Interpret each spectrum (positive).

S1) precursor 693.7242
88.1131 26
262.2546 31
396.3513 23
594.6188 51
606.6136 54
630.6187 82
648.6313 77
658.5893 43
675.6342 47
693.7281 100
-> Reads as inorganic or metal-containing ion. Estimated probability 0.80. RT = 516 s

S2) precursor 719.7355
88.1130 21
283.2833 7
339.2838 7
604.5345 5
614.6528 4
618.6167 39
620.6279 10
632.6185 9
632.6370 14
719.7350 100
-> Small ions: 88.1130 C5H14N+. Formula candidates: C47H95N2O2+, score 0.17. RT = 517 s

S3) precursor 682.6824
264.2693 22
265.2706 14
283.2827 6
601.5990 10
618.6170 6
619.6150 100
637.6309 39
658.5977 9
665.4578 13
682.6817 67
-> Formula candidates: C47H88NO+, score 0.34. RT = 518 s

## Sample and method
Organism: Homo sapiens
Study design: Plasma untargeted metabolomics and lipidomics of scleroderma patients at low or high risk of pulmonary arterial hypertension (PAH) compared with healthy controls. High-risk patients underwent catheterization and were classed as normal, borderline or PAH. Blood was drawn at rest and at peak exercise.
Treatment: peak exercise
Clinical group: healthy control
Method: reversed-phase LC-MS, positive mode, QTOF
Material: plasma
Title: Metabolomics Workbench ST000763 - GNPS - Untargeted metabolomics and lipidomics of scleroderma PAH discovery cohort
